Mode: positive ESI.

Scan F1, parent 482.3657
57.0331=489 "C3H5O+"
59.0488=255 "C3H7O+"
81.0694=81 "C6H9+"
99.0800=399 "C6H11O+"
101.0957=76 "C6H13O+"
115.0749=321 "C6H11O2+"
117.0905=240 "C6H13O2+"
157.1219=999 "C9H17O2+"
175.1328=71 "C9H19O3+"
Call: Likely formula C24H48O8 ([M+NH4]+, ion C24H52NO8+). Likely class: Organooxygen compounds. Observed at 16.6 min.
Structure candidates for C24H48O8 [M+NH4]+, most likely first: C=CCOCC(C)OCC(C)OCC(C)OCC(C)OCC(C)OCC(C)OCC(C)O (in silico): 0.22 | something else: 0.78

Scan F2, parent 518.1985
84.0444=528
88.0124=234
141.9991=263
149.0225=999 "C8H5O3+"
149.0963=501 "C10H13O+"
159.1159=317 "C12H15+"
186.1461=264
191.0906=282 "C8H15O5+"
202.2211=324
215.2323=258
235.0992=253 "C16H13NO+•"
237.9701=270
293.1019=563 "C15H17O6+"
331.1815=273
339.2318=730 "C23H31O2+"
357.2420=266
379.0039=373
399.2528=782
417.2598=264
443.1353=506
Call: Composition C26H32NO10+; not identified further. Likely class: Benzene and substituted derivatives. This scan alone may not settle the call. Observed at 16.6 min.

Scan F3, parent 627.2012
62.0699=13
112.0468=16
122.0119=15
135.0806=14 "C9H11O+"
149.0225=111 "C8H5O3+"
149.0966=17
160.0500=16
189.0552=19
193.0481=65 "C10H9O4+"
205.1217=19 "C13H17O2+"
213.1272=17 "C15H17O+"
217.0862=30 "C13H13O3+"
231.9749=20
235.0980=35
250.1159=17
252.9895=16
297.1164=17 "C11H21O9+"
305.0627=32 "C13H14NaO7+"
305.1002=84 "C16H17O6+"
323.1494=56
389.4711=16
403.1745=72 "C22H27O7+"
495.2029=18
511.1570=201
534.2441=15
569.1987=52
627.1990=999 "C30H36NaO13+ (precursor)"
Call: Best ion formula, uncertain: C30H36NaO13+. Observed at 16.6 min.

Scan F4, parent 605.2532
117.0548=10 "C5H9O3+"
149.0229=69 "C8H5O3+"
193.0491=63 "C10H9O4+"
199.0761=13
217.0858=22 "C13H13O3+"
235.0975=13
255.0832=107 "C10H16NaO6+"
305.0992=43 "C14H18NaO6+"
323.1498=21
341.0672=11 "C9H18NaO12+"
353.1559=38 "C16H26NaO7+"
373.1607=44 "C19H26NaO6+"
377.1240=10
385.0918=12
403.1715=142 "C20H28NaO7+"
427.1406=11
489.1712=222 "C23H30NaO10+"
519.1837=29
605.2543=999 "C29H42NaO12+ (precursor)"
Call: Likely formula C29H42O12 ([M+Na]+, ion C29H42NaO12+). Observed at 16.6 min.

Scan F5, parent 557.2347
69.0695=107 "C5H9+"
149.0228=999 "C8H5O3+"
181.0643=45 "C13H9O+"
193.0489=502 "C10H9O4+"
199.0746=331 "C13H11O2+"
217.0851=517 "C13H13O3+"
253.1062=427 "C13H17O5+"
255.0854=81 "C12H15O6+"
261.1113=190 "C15H17O4+"
279.1216=148 "C15H19O5+"
341.0643=394 "C18H13O7+"
385.0905=669 "C20H17O8+"
403.1009=184 "C20H19O9+"
427.1374=48 "C23H23O8+"
471.1631=188 "C25H27O9+ (C5H10O lost)"
557.2321=73 "C30H37O10+ (precursor)"
Call: Best ion formula, uncertain: C30H37O10+. Observed at 16.7 min.

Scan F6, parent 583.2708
59.0487=200 "C3H7O+"
69.0695=106 "C5H9+"
117.0905=77 "C6H13O2+"
149.0229=531 "C8H5O3+"
157.0490=117 "C7H9O4+"
185.0805=98 "C9H13O4+"
189.0541=195 "C11H9O3+"
193.0480=45 "C10H9O4+"
207.0647=211 "C11H11O4+"
235.0957=340 "C13H15O4+"
275.1247=65
293.1359=58
301.1635=73 "C15H25O6+"
351.1060=159 "C17H19O8+"
351.1794=40 "C19H27O6+"
391.1374=999 "C20H23O8+"
449.1809=163 "C23H29O9+"
507.2179=103
Call: Best ion formula, uncertain: C29H43O12+. Observed at 16.7 min.

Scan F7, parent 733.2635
59.0490=47 "C3H7O+"
117.0541=242 "C5H9O3+"
117.0908=54 "C6H13O2+"
138.9998=55 "C4H4NaO4+"
149.0228=69 "C8H5O3+"
157.0488=47 "C7H9O4+"
157.0827=67 "C6H14NaO3+"
189.0535=42 "C11H9O3+"
193.0489=57 "C10H9O4+"
207.0643=59 "C11H11O4+"
237.0729=66 "C10H14NaO5+"
255.0830=999 "C10H16NaO6+"
295.1169=62 "C15H19O6+"
305.0978=55 "C14H18NaO6+"
323.1499=42
353.0833=384 "C14H18NaO9+"
353.1554=349 "C16H26NaO7+"
393.1158=44
403.0998=156
403.1726=249
421.1865=100
451.1566=85
469.1663=75 "C20H30NaO11+"
501.1715=312
519.1821=462
617.1789=272
617.2576=99
733.2636=577 "C34H46NaO16+ (precursor)"
Call: Likely formula C34H46O16 ([M+Na]+, ion C34H46NaO16+). Likely class: Carboxylic acids and derivatives. Observed at 16.7 min.

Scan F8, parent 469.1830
69.0695=176 "C5H9+"
149.0229=999 "C8H5O3+"
150.0262=70
199.0748=56 "C13H11O2+"
217.0853=491 "C13H13O3+"
218.0887=54
235.0958=207 "C13H15O4+"
253.1062=51 "C13H17O5+"
383.1114=206 "C21H19O7+ (C5H10O lost)"
384.1148=40
401.1220=261 "C21H21O8+ (C5H8 lost)"
402.1253=53
469.1842=160 "C26H29O8+ (precursor)"
Call: Best ion formula, uncertain: C26H29O8+. Observed at 16.8 min.

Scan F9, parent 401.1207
93.0694=190 "C7H9+"
95.0852=375 "C7H11+"
109.1006=533 "C8H13+"
115.0932=247
119.0851=201 "C9H11+"
121.1005=519 "C9H13+"
127.1114=197
129.0539=323 "C6H9O3+"
133.0856=216 "C6H13O3+"
133.1005=214 "C10H13+"
135.1157=399 "C10H15+"
137.0950=244 "C9H13O+"
145.1006=381 "C11H13+"
149.0227=655 "C8H5O3+"
151.0745=304 "C9H11O2+"
153.8107=193
163.0749=224 "C10H11O2+"
165.0913=304 "C10H13O2+"
171.1170=375 "C13H15+"
175.1112=290 "C12H15O+"
195.1004=194 "C11H15O3+"
195.1161=221 "C15H15+"
201.1111=305
215.1247=232
237.1214=181
243.1354=199
262.7672=183
273.0272=692
279.1758=184
283.1717=188
349.2570=286
351.1578=202
355.2266=349
369.1684=282
369.2047=324
383.2536=999
Call: Best ion formula, uncertain: C21H21O8+. This scan alone may not settle the call. Observed at 16.9 min.

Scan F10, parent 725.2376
84.0439=439
85.0474=54
93.0695=54 "C7H9+"
94.0647=103
95.0850=62 "C7H11+"
97.1005=55 "C7H13+"
102.0544=200
109.1008=67 "C8H13+"
135.0799=277 "C9H11O+"
136.0833=70
139.1116=63 "C9H15O+"
149.0237=71 "C8H5O3+"
161.1319=50 "C12H17+"
168.1015=242
176.1065=226
177.1104=78
194.1168=79
207.0648=63 "C11H11O4+"
212.1269=63
219.1729=74 "C15H23O+"
227.0516=80 "C8H12NaO6+"
235.0957=100 "C13H15O4+"
257.0776=332 "C13H14NaO4+"
271.1456=52
323.1466=93
373.0887=150 "C17H18NaO8+"
375.0664=80 "C16H16NaO9+"
375.1385=56 "C18H24NaO7+"
454.3415=68
461.1398=431 "C21H26NaO10+"
490.3159=81
523.1552=57 "C26H28NaO10+"
559.2130=131
609.1561=124 "C29H30NaO13+"
627.2411=70
725.2387=999 "C35H42NaO15+ (precursor)"
Call: Likely formula C35H42O15 ([M+Na]+, ion C35H42NaO15+). Observed at 16.9 min.

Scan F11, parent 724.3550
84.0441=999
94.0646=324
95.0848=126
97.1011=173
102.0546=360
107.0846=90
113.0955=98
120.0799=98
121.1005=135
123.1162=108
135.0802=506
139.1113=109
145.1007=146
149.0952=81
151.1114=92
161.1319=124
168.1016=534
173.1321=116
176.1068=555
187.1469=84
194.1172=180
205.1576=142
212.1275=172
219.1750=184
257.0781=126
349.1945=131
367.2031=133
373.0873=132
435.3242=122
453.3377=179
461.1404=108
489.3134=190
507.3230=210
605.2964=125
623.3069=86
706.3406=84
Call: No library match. Tentative formulas, best first: C42H50N3O8+ (score 0.10, explains 96%). Low-mass fragments fit 173.1321 C13H17+, 161.1319 C12H17+, 151.1114 C10H15O+, 145.1007 C11H13+, 139.1113 C9H15O+, 135.0802 C9H11O+, 123.1162 C9H15+, 121.1005 C9H13+, 120.0799 C8H10N+, 107.0846 C8H11+, 102.0546 C4H8NO2+, 97.1011 C7H13+, 95.0848 C7H11+, 94.0646 C6H8N+, 84.0441 C4H6NO+. Commonly read as 84.0441 (glutamate or glutamine fragment), though other structures fit. Observed at 16.9 min.

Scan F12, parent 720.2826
69.0701=48 "C5H9+"
149.0226=436 "C8H5O3+"
157.0498=85 "C7H9O4+"
185.0813=49
189.0552=77
193.0487=467 "C10H9O4+"
207.0644=598 "C11H11O4+"
217.0869=81
233.0825=50
235.0957=876 "C13H15O4+"
251.0915=71 "C13H15O5+"
255.0864=138 "C12H15O6+"
275.1258=56 "C16H19O4+"
293.1386=66 "C16H21O5+"
295.1165=999 "C15H19O6+"
309.1362=69
323.1479=338 "C17H23O6+"
351.1808=51
355.0821=69
385.0912=70 "C20H17O8+"
441.1553=110
471.1662=80
487.4008=43
499.1943=64 "C27H31O9+"
615.0866=44
622.8040=44
Call: Likely formula C35H42O15 ([M+NH4]+, ion C35H46NO15+). This scan alone may not settle the call. Observed at 16.9 min.

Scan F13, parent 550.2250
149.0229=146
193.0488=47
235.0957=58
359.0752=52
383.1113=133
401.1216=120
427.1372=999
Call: Likely formula C27H32O11 ([M+NH4]+, ion C27H36NO11+). Some main peaks are unassigned, so the spectrum may be mixed. Observed at 16.9 min.

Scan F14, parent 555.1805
113.0592=350 "C6H9O2+"
114.0626=78
235.0958=15 "C13H15O4+"
255.1260=86
257.0780=32 "C13H14NaO4+"
273.1364=156
297.1361=18
315.1471=39
333.1589=14
367.1743=15 "C19H27O7+"
389.1538=20
391.1726=25
523.1559=173 "C26H28NaO10+ (CH4O lost)"
555.1820=999 "C27H32NaO11+ (precursor)"
Call: Likely formula C27H32O11 ([M+Na]+, ion C27H32NaO11+). This scan alone may not settle the call. Observed at 16.9 min.

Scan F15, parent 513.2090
69.0695=190 "C5H9+"
101.0592=41 "C5H9O2+"
149.0229=794 "C8H5O3+"
193.0490=999 "C10H9O4+"
199.0747=146 "C13H11O2+"
217.0851=586 "C13H13O3+"
235.0963=134 "C13H15O4+"
253.1071=43 "C13H17O5+"
261.1107=145 "C15H17O4+"
279.1217=77 "C15H19O5+"
341.0645=402 "C18H13O7+"
359.0749=962 "C18H15O8+"
383.1104=110 "C21H19O7+"
401.1206=95 "C21H21O8+"
427.1372=970 "C23H23O8+ (C5H10O lost)"
513.2104=96 "C28H33O9+ (precursor)"
Call: Best ion formula, uncertain: C28H33O9+. Observed at 17.0 min.

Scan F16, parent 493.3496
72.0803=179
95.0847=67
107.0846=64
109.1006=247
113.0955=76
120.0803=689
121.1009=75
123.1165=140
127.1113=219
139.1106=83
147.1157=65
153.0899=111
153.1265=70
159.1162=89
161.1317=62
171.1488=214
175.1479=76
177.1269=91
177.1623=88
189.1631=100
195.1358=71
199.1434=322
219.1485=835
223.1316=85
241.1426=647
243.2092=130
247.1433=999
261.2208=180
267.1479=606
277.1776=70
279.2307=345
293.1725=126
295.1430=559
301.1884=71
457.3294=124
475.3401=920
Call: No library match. Formula: undetermined. Neutral losses: H2O to 475.3401, 2 H2O to 457.3294. Low-mass fragments fit 171.1488 C9H19N2O+, 161.1317 C12H17+, 159.1162 C12H15+, 147.1157 C11H15+, 127.1113 C8H15O+, 123.1165 C9H15+, 121.1009 C9H13+, 120.0803 C8H10N+, 109.1006 C8H13+, 107.0846 C8H11+, 95.0847 C7H11+, 72.0803 C4H10N+. Commonly read as 120.0803 (phenylalanine immonium), though other structures fit. Observed at 17.1 min.

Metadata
Source given for the study: environmental samples
Mass spectrometer: LTQ Orbitrap Elite
Extract: solid phase extraction, PPL 200 mg
Material: bulk seawater dissolved organic matter
Title: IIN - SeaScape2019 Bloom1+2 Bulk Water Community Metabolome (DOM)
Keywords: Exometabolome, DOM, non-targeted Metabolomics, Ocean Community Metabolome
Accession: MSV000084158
